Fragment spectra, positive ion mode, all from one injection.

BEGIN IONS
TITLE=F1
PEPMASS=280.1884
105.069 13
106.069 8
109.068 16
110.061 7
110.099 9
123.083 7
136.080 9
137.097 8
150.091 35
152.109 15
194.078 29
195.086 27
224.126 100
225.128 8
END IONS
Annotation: Ion C16H26NO3+, likely [M+H]+ of C16H25NO3; structure open. This scan alone may not settle the call. Confidence 0.91. RT 6.8 min.
Structure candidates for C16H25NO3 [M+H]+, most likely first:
- Axomadol, COc1cccc(C2(O)CC(O)CCC2CN(C)C)c1 0.14
- not listed 0.86
Annotated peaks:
- 105.069 C8H9+
- 150.091 C9H12NO+
- 224.126 C12H18NO3+ (C4H8 lost)

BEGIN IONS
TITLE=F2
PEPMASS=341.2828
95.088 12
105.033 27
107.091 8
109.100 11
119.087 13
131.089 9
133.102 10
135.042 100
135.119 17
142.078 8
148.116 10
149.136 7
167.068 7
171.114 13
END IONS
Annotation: Tentative composition C24H37O+. Another ion of the same compound would help confirm this. Some main peaks are unassigned, so the spectrum may be mixed. RT 7.2 min.

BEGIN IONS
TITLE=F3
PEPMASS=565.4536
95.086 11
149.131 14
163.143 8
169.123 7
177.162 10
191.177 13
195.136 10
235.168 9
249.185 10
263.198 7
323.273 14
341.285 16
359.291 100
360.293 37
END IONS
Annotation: Fragments with one fitting formula: 95.086 C7H11+. RT 7.3 min.

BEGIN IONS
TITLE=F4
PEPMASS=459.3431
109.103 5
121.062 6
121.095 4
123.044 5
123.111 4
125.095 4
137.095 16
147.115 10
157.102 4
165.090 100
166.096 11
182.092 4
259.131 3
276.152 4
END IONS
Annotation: Tentative composition C29H47O4+. Class: Prenol lipids. Confidence 0.65. RT 7.4 min.
Annotated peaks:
- 123.044 C7H7O2+
- 137.095 C9H13O+
- 165.090 C10H13O2+

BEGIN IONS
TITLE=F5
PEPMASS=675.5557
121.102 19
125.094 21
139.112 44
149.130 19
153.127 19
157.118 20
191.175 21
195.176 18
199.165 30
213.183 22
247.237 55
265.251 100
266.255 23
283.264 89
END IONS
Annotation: Fragments with one fitting formula: 139.112 C9H15O+, 121.102 C9H13+. RT 7.5 min.

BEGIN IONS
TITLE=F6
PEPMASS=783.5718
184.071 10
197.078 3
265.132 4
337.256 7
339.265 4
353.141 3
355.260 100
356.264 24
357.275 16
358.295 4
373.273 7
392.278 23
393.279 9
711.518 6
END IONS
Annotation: Ion C48H79O8+, likely [M+H]+ of C48H78O8; structure open. Class: Steroids and steroid derivatives. Confidence 0.74. RT 8.7 min.
Structure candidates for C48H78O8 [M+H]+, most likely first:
- CC(CCC(=O)OC1CCC2(C)C(C1)CC(O)C1C2CC(O)C2(C)C(C(C)CCC(=O)O)CCC12)C1CCC2C3CCC4CC(O)CCC4(C)C3CC(O)C12C 0.39
- CC(CCC(=O)OC1CCC2(C)C(C1)CC(O)C1C2CC(O)C2(C)C(C(C)CCC(=O)O)CCC12)C1CCC2C3C(O)CC4CC(O)CCC4(C)C3CCC12C 0.06
- CC(CCC(=O)O)C1CCC2C3C(O)CC4CC(OC(=O)CCC(C)C5CCC6C7C(O)CC8CC(O)CCC8(C)C7CC(O)C56C)CCC4(C)C3CCC12C 0.05
- not listed 0.50
Annotated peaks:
- 337.256 C17H37O6+
- 355.260 C24H35O2+
- 357.275 C24H37O2+
- 373.273 C24H37O3+
- 393.279 C27H37O2+
- 711.518 C44H71O7+ (C4H8O lost)

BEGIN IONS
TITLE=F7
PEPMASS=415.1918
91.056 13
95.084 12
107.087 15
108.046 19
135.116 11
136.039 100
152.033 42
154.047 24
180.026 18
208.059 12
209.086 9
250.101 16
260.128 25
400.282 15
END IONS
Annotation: Fragments with one fitting formula: 135.116 C10H15+. RT 8.9 min.

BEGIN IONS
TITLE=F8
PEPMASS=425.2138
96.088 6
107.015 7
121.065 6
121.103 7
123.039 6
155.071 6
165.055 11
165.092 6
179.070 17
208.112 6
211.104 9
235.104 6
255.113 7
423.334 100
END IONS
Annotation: Tentative composition C20H34NaO8+. The call may need more than this one scan. Some main peaks are unassigned, so the spectrum may be mixed. RT 9.0 min.

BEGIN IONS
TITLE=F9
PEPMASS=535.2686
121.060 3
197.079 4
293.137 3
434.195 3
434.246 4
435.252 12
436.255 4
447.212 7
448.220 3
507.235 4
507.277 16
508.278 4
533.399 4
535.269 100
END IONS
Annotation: Losses from the precursor: CO to 507.277, C2H4 to 507.235. RT 9.0 min.

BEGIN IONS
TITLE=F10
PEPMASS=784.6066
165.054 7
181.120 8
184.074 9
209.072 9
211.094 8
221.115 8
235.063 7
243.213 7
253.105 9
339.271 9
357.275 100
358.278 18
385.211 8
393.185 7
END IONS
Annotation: Tentative composition C48H82NO7+. Confidence 0.55. RT 9.6 min.
Annotated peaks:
- 165.054 C9H9O3+
- 184.074 C12H10NO+
- 211.094 C11H15O4+
- 221.115 C13H17O3+
- 253.105 C13H17O5+
- 357.275 C24H37O2+
- 385.211 C27H29O2+

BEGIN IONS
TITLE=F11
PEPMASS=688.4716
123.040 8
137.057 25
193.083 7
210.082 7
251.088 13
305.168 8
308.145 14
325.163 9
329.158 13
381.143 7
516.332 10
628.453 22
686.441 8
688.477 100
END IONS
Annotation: Losses from the precursor: C2H4O2 to 628.453. RT 10.2 min.

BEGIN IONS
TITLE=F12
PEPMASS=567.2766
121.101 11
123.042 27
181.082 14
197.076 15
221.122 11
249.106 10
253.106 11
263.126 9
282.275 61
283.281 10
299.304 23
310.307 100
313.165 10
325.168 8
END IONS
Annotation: Fragments with one fitting formula: 121.101 C9H13+. RT 10.6 min.

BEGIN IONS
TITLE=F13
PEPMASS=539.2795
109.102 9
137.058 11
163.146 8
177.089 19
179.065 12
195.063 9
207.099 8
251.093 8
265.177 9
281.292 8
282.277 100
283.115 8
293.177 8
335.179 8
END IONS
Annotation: Not annotated. RT 10.8 min.

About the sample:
Listed for the study as a whole: Homo sapiens, Bacteria
Mass spectrometer: Orbitrap Fusion
Study design: Fecal samples from patients with ulcerative colitis of varying endoscopic severity were profiled by metabolomics and TMT metaproteomics. The design compares severity groups (UC 1 to 5) based on clinical endoscopic scores.
Preparation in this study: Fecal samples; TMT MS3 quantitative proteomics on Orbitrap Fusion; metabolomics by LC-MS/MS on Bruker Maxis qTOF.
Project: UC Severity Multiomics MSV000082094
Accession: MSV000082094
